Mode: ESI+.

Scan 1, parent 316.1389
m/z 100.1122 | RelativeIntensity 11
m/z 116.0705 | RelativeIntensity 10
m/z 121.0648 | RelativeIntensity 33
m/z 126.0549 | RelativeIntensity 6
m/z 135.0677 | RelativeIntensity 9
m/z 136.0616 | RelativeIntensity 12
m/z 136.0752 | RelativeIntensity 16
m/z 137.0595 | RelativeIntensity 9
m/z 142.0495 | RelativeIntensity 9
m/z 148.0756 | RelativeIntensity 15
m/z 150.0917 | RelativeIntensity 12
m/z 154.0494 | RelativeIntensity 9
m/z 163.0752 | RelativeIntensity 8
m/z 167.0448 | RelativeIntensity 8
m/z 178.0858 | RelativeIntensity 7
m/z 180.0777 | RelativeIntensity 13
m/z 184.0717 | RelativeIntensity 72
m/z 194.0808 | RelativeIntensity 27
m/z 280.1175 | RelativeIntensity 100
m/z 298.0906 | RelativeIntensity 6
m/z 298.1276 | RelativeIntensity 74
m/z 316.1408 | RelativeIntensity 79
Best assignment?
Losses from the precursor: H2O to 298.1276, 2 H2O to 280.1175, C6H12O6 to 136.0752. Small ions: 154.0494 C7H8NO3+, 150.0917 C9H12NO+, 142.0495 C6H8NO3+, 136.0752 C8H10NO+, 136.0616 C5H6N5+, 126.0549 C6H8NO2+, 121.0648 C8H9O+, 116.0705 C5H10NO2+, 100.1122 C6H14N+. Observed at 60 s.

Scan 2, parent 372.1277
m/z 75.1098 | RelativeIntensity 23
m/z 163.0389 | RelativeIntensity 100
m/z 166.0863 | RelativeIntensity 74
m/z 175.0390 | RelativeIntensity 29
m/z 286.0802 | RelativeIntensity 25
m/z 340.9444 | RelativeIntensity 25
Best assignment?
Ranked ion formulas (unconfirmed): C16H21F2N3O3P+ (75% of fragment height). Top candidate: [M+H]+ of C16H20F2N3O3P. Small ions: 166.0863 C9H12NO2+. Observed at 169 s.

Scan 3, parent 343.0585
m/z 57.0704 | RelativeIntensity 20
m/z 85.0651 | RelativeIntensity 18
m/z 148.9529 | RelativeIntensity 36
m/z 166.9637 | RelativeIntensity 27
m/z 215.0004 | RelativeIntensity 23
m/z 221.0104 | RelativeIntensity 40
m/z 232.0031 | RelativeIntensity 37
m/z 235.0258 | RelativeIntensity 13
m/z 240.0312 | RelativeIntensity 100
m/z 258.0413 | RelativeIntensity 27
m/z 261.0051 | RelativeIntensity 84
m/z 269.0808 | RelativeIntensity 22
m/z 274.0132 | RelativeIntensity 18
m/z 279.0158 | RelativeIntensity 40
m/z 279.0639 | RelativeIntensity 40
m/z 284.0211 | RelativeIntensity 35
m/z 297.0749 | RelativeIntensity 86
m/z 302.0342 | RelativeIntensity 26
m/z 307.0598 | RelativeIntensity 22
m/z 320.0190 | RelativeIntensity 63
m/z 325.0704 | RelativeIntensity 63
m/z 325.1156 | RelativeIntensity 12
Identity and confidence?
Reads as iron adduct ion (FeC12H19N2O6+). Confidence 0.53. Observed at 163 s.

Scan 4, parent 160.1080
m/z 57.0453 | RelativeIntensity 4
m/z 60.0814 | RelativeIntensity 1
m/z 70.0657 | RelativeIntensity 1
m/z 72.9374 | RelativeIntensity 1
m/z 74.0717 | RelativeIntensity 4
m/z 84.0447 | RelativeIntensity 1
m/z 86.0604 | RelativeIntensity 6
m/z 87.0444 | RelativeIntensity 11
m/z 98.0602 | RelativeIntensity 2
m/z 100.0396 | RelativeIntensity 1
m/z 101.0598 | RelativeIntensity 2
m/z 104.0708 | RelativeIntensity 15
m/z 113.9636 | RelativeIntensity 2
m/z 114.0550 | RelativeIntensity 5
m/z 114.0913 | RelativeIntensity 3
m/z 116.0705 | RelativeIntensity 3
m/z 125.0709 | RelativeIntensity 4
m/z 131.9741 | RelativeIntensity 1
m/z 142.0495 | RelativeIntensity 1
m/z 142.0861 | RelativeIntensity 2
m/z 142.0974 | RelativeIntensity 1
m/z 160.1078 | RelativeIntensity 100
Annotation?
[M+H]+ of C6H13N3O2; best candidate, uncertain: 4-[(N'-methylcarbamimidoyl)amino]butanoic acid, CN=C(N)NCCCC(=O)O. Confidence 0.54. Observed at 64 s.
Fragment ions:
- 57.0453 C2H5N2+
- 60.0814 C3H10N+
- 70.0657 C4H8N+ (loss of C2H6N2O2)
- 84.0447 C4H6NO+ (loss of C2H8N2O)
- 86.0604 C4H8NO+ (loss of C2H6N2O)
- 87.0444 C4H7O2+ (loss of C2H7N3)
- 98.0602 C5H8NO+ (loss of CH6N2O)
- 100.0396 C4H6NO2+ (loss of C2H8N2)
- 101.0598 C5H9O2+ (loss of CH5N3)
- 104.0708 C4H10NO2+ (loss of C2H4N2)
- 114.0550 C5H8NO2+ (loss of CH6N2)
- 116.0705 C5H10NO2+ (loss of CH4N2)
- 125.0709 C6H9N2O+ (loss of H2O + NH3)
- 142.0974 C6H12N3O+ (loss of H2O)
- 160.1078 C6H14N3O2+ (precursor)
Candidates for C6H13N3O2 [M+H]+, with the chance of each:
- 4-[(N'-methylcarbamimidoyl)amino]butanoic acid, CN=C(N)NCCCC(=O)O 0.54
- none of these 0.46

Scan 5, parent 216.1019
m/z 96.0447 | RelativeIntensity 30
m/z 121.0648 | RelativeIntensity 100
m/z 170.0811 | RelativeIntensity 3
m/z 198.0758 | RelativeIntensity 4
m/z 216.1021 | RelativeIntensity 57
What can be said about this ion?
Likely formula C13H13NO2 ([M+H]+, ion C13H14NO2+). Confidence 0.77. Observed at 65 s.
Fragment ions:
- 96.0447 C5H6NO+
- 121.0648 C8H9O+ (loss of C5H5NO)
- 216.1021 C13H14NO2+ (precursor)
Candidates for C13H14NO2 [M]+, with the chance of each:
- Oc1ccc(CC[n+]2cccc(O)c2)cc1 (in silico) 0.19
- none of these 0.81

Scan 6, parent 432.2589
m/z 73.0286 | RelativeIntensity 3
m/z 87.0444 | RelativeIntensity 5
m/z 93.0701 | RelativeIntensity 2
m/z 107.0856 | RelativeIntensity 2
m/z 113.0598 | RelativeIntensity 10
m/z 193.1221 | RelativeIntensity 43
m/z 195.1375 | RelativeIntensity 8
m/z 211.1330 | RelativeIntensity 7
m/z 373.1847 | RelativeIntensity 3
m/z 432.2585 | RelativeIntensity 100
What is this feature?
Ranked ion formulas (unconfirmed): C21H38NO8+ (79% of fragment height). If C21H38NO8+: peaks explained: 373.1847 C18H29O8+, 211.1330 C12H19O3+, 195.1375 C12H19O2+, 193.1221 C12H17O2+, 113.0598 C6H9O2+, 107.0856 C8H11+, 93.0701 C7H9+, 87.0444 C4H7O2+, 73.0286 C3H5O2+. Observed at 297 s.

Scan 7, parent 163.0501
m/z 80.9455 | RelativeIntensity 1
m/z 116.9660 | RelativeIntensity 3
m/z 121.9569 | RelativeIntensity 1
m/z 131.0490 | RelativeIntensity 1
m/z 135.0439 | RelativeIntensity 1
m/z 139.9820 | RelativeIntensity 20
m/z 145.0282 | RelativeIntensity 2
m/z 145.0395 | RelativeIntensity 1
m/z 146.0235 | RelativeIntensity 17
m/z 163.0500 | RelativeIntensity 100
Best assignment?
The ion is C8H7N2O2+. Observed at 220 s.

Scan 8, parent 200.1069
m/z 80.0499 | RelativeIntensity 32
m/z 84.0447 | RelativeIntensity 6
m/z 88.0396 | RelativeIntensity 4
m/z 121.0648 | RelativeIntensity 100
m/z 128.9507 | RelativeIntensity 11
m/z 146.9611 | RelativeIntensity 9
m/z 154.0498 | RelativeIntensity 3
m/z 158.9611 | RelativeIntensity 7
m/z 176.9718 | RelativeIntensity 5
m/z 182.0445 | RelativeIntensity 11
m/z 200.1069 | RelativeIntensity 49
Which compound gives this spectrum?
The ion is C13H14NO+. Confidence 1.00. Observed at 91 s.
Fragment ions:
- 80.0499 C5H6N+
- 84.0447 C4H6NO+
- 121.0648 C8H9O+ (loss of C5H5N)
- 200.1069 C13H14NO+ (precursor)
Candidates, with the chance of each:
- 4-(2-pyridin-1-ium-1-ylethyl)phenolate, [O-]c1ccc(CC[n+]2ccccc2)cc1 as [M]+ 0.49
- 2-(2-pyridin-1-ium-1-ylethyl)phenol, Oc1ccccc1CC[n+]1ccccc1 as [M]+ 0.07
- none of these 0.44

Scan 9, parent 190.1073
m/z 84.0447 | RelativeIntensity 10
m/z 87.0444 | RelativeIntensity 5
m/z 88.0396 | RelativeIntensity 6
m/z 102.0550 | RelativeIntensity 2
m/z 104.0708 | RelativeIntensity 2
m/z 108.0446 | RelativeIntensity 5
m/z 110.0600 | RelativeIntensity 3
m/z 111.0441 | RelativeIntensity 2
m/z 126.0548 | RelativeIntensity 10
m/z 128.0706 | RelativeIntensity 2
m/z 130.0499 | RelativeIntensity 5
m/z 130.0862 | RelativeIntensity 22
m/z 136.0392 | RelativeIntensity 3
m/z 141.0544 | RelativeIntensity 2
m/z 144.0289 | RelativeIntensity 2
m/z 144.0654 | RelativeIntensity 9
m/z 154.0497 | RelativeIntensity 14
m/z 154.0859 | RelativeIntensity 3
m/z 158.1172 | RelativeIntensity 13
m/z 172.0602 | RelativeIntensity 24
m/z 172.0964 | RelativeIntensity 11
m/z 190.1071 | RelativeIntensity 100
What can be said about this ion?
The ion is C8H16NO4+. Confidence 0.97. Observed at 57 s.
Fragment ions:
- 84.0447 C4H6NO+
- 87.0444 C4H7O2+
- 88.0396 C3H6NO2+
- 102.0550 C4H8NO2+ (loss of C4H8O2)
- 104.0708 C4H10NO2+ (loss of C4H6O2)
- 108.0446 C6H6NO+ (loss of C2H10O3)
- 110.0600 C6H8NO+ (loss of C2H8O3)
- 111.0441 C6H7O2+ (loss of C2H9NO2)
- 126.0548 C6H8NO2+ (loss of C2H8O2)
- 128.0706 C6H10NO2+ (loss of C2H6O2)
- 130.0499 C5H8NO3+ (loss of C3H8O)
- 130.0862 C6H12NO2+ (loss of C2H4O2)
- 141.0544 C7H9O3+ (loss of CH7NO)
- 144.0654 C6H10NO3+ (loss of C2H6O)
- 154.0859 C8H12NO2+ (loss of 2 H2O)
- 172.0964 C8H14NO3+ (loss of H2O)
- 190.1071 C8H16NO4+ (precursor)

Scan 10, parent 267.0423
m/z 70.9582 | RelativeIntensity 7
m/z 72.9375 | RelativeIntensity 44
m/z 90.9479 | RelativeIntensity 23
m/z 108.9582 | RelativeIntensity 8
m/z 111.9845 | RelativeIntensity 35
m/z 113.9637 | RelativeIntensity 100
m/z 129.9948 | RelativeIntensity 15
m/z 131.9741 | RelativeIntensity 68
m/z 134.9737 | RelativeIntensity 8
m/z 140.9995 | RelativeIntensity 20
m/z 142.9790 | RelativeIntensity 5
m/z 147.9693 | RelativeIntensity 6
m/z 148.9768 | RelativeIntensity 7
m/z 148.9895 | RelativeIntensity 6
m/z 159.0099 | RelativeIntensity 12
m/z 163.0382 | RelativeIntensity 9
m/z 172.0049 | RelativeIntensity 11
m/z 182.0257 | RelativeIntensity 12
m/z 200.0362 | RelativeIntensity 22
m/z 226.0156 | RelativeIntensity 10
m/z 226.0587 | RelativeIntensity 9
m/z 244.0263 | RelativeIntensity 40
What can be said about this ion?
Reads as iron adduct ion (FeC10H15N2O3+). Confidence 0.90. Observed at 175 s.

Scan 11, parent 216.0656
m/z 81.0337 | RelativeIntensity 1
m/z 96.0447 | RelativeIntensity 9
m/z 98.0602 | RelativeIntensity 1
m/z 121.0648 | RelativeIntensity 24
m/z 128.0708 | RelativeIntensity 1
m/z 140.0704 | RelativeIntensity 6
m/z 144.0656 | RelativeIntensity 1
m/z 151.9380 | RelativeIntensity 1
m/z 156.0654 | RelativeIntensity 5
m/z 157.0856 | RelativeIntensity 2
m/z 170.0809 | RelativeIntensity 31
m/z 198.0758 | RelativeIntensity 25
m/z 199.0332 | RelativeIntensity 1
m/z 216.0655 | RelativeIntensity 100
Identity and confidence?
Small ions: 140.0704 C7H10NO2+, 121.0648 C8H9O+, 96.0447 C5H6NO+. Observed at 89 s.

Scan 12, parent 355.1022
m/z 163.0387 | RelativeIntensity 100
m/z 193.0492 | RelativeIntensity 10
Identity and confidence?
Likely formula C16H18O9 ([M+H]+, ion C16H19O9+). Confidence 0.77. Observed at 179 s.
Fragment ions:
- 163.0387 C9H7O3+
- 193.0492 C10H9O4+
Candidates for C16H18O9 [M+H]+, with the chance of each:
- Chlorogenic Acid, O=C(C=Cc1ccc(O)c(O)c1)OC1CC(O)(C(=O)O)CC(O)C1O 0.34
- none of these 0.66

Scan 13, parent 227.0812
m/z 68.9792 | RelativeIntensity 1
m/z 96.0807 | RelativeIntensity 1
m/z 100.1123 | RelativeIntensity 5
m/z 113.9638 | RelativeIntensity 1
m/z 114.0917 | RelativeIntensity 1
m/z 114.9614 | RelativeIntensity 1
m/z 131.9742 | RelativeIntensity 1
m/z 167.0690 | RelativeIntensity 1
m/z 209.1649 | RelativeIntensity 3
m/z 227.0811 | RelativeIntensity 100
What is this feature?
Small ions: 114.0917 C6H12NO+. Observed at 241 s.

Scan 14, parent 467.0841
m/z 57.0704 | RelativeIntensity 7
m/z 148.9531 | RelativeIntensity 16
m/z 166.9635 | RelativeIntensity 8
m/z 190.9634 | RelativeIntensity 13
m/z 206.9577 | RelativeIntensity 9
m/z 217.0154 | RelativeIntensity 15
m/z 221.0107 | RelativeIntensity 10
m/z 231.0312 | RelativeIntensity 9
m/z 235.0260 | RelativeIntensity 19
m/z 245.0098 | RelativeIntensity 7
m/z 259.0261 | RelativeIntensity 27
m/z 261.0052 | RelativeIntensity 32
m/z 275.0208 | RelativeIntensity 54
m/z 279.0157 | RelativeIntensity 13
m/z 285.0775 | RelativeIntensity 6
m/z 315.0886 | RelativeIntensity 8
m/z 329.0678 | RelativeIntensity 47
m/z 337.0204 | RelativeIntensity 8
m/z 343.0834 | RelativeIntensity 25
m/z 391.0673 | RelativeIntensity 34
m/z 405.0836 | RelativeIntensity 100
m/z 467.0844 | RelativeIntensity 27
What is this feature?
Reads as iron adduct ion (FeC16H27O12+). Confidence 0.79. Observed at 176 s.

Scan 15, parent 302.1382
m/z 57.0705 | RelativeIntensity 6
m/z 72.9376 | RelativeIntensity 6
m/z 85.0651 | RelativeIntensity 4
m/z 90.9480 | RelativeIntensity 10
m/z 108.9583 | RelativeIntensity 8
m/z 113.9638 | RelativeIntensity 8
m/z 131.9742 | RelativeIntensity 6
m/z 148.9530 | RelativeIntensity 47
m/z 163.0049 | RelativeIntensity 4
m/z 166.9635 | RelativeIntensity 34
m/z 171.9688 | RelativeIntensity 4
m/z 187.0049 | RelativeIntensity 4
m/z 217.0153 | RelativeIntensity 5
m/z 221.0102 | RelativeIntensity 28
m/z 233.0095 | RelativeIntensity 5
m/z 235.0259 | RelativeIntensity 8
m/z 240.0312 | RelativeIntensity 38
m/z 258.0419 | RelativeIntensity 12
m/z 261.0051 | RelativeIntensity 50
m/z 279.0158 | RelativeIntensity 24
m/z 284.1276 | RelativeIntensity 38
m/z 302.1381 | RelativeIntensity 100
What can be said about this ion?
Likely formula C17H19NO4 ([M+H]+, ion C17H20NO4+). Some main peaks are unassigned, so the spectrum may be mixed. Observed at 164 s.

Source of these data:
Organism or sample type: Solanum
Mass spectrometer: Q Exactive Plus
Preparation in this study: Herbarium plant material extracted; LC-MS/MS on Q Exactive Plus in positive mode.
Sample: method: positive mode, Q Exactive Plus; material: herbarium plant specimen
Dataset: RFA Herbarium Solanum samples 2018
MassIVE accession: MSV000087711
